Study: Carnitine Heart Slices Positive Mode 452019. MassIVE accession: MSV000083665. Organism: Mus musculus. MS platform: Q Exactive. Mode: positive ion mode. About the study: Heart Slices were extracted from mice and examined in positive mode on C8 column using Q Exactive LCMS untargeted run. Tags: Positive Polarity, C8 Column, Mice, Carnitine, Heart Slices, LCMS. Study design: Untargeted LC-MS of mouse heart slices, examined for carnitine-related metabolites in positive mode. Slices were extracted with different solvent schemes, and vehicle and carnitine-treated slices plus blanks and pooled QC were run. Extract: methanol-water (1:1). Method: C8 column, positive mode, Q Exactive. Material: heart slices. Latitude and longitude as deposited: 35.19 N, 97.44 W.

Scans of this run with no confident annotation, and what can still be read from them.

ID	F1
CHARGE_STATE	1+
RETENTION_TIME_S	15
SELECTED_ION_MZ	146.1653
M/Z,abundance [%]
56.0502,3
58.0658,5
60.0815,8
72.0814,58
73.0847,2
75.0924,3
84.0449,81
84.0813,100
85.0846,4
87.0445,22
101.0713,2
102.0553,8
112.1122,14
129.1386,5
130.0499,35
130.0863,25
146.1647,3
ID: The ion is C7H20N3+. Much of the strong signal is not assigned to this ion.

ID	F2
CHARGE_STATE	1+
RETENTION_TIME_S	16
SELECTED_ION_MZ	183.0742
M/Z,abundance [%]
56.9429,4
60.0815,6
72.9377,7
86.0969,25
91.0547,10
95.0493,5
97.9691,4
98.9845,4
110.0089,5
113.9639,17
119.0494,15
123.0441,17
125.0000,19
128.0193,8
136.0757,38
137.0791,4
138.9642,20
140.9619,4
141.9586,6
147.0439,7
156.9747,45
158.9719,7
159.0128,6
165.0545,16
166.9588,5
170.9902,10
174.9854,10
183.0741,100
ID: Reads as inorganic or metal-containing ion. This scan alone may not settle the call.

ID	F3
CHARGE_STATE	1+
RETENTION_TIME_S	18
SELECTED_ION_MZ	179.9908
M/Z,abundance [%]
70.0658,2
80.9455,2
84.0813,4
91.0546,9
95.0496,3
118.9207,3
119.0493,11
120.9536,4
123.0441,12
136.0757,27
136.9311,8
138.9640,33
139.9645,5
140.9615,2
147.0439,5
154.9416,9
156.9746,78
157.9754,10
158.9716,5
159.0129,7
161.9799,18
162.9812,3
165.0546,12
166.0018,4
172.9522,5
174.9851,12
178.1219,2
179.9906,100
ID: Losses from the precursor: H2O to 161.9799. No formula scored well. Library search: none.

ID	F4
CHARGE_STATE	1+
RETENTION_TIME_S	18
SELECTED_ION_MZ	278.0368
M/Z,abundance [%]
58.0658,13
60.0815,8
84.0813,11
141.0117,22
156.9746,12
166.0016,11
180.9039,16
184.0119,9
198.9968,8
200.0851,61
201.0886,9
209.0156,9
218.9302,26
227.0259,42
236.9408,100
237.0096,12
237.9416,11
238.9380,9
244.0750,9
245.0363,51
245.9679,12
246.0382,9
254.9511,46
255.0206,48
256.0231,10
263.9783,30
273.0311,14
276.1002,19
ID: Small ions: 60.0815 C3H10N+, 58.0658 C3H8N+. No formula scored well. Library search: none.

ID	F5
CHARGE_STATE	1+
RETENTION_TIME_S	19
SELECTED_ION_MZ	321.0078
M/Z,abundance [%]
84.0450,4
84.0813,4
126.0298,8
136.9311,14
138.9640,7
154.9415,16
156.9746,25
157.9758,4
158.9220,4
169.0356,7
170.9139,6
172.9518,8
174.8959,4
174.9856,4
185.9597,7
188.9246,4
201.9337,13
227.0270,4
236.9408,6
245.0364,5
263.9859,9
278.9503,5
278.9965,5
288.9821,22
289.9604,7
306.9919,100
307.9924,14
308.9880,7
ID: Reads as inorganic or metal-containing ion.

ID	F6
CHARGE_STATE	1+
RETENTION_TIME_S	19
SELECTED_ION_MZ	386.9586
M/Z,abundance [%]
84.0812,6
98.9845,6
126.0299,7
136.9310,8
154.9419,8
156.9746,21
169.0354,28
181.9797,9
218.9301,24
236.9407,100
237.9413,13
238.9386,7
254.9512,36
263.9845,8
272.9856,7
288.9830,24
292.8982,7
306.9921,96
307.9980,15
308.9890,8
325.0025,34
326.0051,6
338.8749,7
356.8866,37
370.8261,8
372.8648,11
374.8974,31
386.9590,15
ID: Reads as inorganic or metal-containing ion.

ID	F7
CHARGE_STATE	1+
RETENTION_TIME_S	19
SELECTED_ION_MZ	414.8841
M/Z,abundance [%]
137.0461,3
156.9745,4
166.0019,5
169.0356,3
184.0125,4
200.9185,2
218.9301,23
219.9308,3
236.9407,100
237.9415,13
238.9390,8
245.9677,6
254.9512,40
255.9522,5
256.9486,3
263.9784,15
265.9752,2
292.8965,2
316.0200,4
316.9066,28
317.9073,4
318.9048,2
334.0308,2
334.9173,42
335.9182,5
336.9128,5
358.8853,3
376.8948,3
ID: Reads as inorganic or metal-containing ion.

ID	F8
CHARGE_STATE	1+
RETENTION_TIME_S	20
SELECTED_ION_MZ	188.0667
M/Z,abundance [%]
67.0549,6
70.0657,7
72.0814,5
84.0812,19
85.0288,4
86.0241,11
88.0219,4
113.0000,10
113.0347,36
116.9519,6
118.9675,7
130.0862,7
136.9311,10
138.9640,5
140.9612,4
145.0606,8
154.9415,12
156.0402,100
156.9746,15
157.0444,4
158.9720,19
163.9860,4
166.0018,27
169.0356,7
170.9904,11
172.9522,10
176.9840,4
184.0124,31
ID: Best ion formula, uncertain: C6H10N3O4+.
Fragment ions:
  67.0549: C5H7+
  70.0657: C4H8N+
  72.0814: C4H10N+
  84.0812: C5H10N+
  85.0288: C4H5O2+
  86.0241: C3H4NO2+
  113.0347: C4H5N2O2+
  145.0606: C5H9N2O3+
  156.0402: C5H6N3O3+
Candidates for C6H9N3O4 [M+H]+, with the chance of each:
  Hydroxymetronidazole, O=[N+]([O-])c1cnc(CO)n1CCO: 0.16
  something else: 0.84

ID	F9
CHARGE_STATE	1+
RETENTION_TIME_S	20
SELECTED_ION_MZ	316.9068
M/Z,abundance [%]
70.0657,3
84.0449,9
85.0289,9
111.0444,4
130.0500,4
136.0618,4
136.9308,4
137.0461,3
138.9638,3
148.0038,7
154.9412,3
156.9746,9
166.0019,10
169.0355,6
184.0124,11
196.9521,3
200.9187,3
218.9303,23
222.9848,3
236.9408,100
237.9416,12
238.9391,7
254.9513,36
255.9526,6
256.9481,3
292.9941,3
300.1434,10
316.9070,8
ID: Losses from the precursor: HPO3 to 236.9408, H3PO4 to 218.9303. Small ions: 85.0289 C4H5O2+, 84.0449 C4H6NO+. No formula scored well. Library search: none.

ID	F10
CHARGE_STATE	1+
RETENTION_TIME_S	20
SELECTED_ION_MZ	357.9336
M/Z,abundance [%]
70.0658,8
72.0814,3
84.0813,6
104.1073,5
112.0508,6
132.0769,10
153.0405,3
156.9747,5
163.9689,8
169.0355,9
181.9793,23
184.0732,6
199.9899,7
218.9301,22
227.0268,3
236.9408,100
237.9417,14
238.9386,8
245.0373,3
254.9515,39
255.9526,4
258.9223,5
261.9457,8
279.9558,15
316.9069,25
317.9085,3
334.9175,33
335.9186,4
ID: Reads as inorganic or metal-containing ion.

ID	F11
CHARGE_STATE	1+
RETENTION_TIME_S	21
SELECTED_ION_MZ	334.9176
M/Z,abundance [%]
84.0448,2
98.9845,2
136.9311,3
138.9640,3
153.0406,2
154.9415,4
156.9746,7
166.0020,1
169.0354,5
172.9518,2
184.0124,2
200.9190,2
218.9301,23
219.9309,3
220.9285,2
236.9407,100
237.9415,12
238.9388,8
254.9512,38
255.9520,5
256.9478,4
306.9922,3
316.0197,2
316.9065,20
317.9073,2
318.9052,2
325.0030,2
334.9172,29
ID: Reads as inorganic or metal-containing ion.

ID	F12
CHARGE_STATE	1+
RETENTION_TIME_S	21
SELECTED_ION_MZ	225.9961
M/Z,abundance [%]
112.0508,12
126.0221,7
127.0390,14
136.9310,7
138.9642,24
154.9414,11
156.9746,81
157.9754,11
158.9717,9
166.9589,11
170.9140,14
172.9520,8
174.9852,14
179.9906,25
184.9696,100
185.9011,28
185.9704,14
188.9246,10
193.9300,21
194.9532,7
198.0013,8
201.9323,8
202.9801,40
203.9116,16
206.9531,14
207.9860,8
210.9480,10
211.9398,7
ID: Reads as inorganic or metal-containing ion.

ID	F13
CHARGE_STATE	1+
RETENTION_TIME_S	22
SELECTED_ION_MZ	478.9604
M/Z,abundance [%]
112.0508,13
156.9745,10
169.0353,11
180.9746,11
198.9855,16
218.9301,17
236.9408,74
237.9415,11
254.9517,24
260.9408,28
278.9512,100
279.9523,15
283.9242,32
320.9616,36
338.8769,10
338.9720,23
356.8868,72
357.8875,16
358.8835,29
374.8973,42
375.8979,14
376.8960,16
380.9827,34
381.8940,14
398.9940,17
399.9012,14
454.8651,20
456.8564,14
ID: Reads as inorganic or metal-containing ion.

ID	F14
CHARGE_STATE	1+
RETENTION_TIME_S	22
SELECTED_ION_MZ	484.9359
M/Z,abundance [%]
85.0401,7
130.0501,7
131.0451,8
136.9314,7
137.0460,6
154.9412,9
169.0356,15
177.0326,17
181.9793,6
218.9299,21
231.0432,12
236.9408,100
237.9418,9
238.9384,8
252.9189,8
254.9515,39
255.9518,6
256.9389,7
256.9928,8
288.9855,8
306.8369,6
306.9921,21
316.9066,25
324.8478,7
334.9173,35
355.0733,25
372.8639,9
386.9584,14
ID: Reads as inorganic or metal-containing ion.

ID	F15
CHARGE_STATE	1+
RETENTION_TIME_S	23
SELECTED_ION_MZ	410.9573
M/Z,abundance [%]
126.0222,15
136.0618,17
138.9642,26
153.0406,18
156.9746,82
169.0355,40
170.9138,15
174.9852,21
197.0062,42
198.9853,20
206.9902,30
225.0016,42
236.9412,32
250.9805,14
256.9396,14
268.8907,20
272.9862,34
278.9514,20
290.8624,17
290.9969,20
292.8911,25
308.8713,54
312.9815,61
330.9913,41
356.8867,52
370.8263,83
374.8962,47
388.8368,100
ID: Reads as inorganic or metal-containing ion.

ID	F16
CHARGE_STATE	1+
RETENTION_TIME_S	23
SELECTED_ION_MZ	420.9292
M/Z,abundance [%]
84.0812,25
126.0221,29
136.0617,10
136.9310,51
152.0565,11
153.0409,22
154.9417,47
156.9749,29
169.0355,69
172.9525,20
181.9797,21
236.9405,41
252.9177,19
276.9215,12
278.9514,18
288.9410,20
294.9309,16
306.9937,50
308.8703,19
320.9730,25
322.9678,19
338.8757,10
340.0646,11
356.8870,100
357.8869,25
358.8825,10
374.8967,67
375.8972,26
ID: Reads as inorganic or metal-containing ion.

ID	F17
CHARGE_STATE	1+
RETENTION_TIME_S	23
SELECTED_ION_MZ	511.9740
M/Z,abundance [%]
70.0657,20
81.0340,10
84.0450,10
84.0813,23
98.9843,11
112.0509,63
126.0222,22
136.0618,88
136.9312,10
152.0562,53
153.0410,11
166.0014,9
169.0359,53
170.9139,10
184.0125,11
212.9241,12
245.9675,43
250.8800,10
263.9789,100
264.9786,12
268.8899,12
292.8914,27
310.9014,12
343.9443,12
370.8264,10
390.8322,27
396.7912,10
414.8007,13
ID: Small ions: 112.0509 C4H6N3O+, 84.0813 C5H10N+, 84.0450 C4H6NO+, 81.0340 C5H5O+, 70.0657 C4H8N+. No formula scored well. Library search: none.

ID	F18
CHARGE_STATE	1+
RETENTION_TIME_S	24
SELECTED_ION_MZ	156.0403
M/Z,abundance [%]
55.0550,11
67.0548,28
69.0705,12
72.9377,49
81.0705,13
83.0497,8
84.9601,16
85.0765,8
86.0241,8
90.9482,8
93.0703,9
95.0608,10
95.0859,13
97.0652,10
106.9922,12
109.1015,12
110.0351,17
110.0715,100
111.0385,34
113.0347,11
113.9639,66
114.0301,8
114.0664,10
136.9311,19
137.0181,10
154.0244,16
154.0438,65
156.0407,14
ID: Losses from the precursor: HNCO to 113.0347, CH2O2 to 110.0351. Small ions: 113.0347 C4H5N2O2+, 110.0351 C4H4N3O+, 86.0241 C3H4NO2+, 83.0497 C5H7O+. No formula scored well. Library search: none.

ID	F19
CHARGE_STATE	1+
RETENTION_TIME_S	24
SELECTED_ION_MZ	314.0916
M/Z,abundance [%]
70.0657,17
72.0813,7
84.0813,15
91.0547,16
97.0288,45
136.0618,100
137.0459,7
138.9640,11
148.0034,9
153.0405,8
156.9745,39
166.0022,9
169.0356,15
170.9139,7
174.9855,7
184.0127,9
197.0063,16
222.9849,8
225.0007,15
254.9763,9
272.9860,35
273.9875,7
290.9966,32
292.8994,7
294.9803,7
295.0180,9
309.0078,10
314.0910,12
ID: Small ions: 97.0288 C5H5O2+, 91.0547 C7H7+, 84.0813 C5H10N+, 72.0813 C4H10N+, 70.0657 C4H8N+. No formula scored well. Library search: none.
